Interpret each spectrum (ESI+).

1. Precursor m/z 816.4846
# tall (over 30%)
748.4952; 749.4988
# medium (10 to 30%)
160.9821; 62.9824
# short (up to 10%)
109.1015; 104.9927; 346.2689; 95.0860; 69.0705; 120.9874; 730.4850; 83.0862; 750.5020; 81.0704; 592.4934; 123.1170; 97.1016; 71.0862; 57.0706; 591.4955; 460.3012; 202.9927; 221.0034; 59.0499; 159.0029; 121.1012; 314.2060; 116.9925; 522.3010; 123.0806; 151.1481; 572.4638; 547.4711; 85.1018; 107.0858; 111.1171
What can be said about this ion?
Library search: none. No confident formula. By mass alone: 123.1170 C9H15+, 109.1015 C8H13+, 97.1016 C7H13+, 95.0860 C7H11+, 83.0862 C6H11+, 81.0704 C6H9+, 69.0705 C5H9+. Retention 841 s.

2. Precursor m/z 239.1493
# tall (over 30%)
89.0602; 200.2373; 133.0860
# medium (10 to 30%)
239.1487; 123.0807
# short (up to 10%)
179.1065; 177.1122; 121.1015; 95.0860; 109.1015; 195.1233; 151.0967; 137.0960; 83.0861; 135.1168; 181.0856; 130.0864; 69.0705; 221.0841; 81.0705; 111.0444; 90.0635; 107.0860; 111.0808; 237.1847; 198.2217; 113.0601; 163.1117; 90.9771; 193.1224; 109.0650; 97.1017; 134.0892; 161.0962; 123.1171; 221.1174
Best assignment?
Likely pentaethylene glycol, OCCOCCOCCOCCOCCO (C10H22O6, [M+H]+). Likely class: Organooxygen compounds. Confidence 0.83. Retention 836 s.
Candidates for C10H22O6 [M+H]+, with the chance of each: 0.83 pentaethylene glycol, OCCOCCOCCOCCOCCO; 0.17 something else
Assigned peaks: 69.0705 C5H9+; 81.0705 C6H9+; 83.0861 C6H11+; 89.0602 C4H9O2+ (piece *CCOCCO); 95.0860 C7H11+; 109.1015 C8H13+; 111.0444 C6H7O2+; 121.1015 C9H13+; 123.0807 C8H11O+; 133.0860 C6H13O3+ (piece *CCOCCOCCO); 137.0960 C9H13O+; 151.0967 C6H15O4+ (piece *OCCOCCOCCO); 177.1122 C8H17O4+ (piece *CCOCCOCCOCCO); 195.1233 C8H19O5+ (loss of C2H4O); 239.1487 C10H23O6+ (precursor)

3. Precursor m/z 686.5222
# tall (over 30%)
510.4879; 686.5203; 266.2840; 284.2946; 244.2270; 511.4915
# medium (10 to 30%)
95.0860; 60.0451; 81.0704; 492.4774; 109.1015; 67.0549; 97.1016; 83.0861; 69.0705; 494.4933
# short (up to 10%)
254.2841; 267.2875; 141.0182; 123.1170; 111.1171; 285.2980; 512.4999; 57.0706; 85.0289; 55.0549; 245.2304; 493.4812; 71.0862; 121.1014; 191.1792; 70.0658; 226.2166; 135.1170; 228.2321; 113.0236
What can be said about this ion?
[M+H-H2O]+ of C38H73NO10; a weak lead is Alpha-Galactouronosylceramide II, CCCCCCCCCCCCCCCC(O)C(COC1OC(C(=O)O)C(O)C(O)C1O)NC(=O)C(O)CCCCCCCCCCCC or something close to it. Confidence 0.52. Retention 839 s.
Candidates for C38H73NO10 [M+H-H2O]+, with the chance of each: 0.37 Alpha-Galactouronosylceramide II, CCCCCCCCCCCCCCCC(O)C(COC1OC(C(=O)O)C(O)C(O)C1O)NC(=O)C(O)CCCCCCCCCCCC; 0.63 something else
Assigned peaks: 55.0549 C4H7+; 57.0706 C4H9+; 60.0451 C2H6NO+; 67.0549 C5H7+; 69.0705 C5H9+; 81.0704 C6H9+; 83.0861 C6H11+; 85.0289 C4H5O2+; 95.0860 C7H11+; 97.1016 C7H13+; 109.1015 C8H13+; 111.1171 C8H15+; 123.1170 C9H15+; 141.0182 C6H5O4+; 244.2270 C14H30NO2+; 254.2841 C17H36N+; 266.2840 C18H36N+; 284.2946 C18H38NO+; 492.4774 C32H62NO2+; 494.4933 C32H64NO2+; 510.4879 C32H64NO3+; 686.5203 C38H72NO9+ (precursor)

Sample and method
Listed for the study as a whole: Synechococcus, environmental samples
Instrument: Q Exactive HF-X
Preparation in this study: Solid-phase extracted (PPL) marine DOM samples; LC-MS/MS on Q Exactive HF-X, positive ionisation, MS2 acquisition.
Method: positive mode, MS2, Q Exactive HF-X
Title: DOM Interlab-LCMS 2021 - lab 18
Tags: DOM, Interlab LCMS
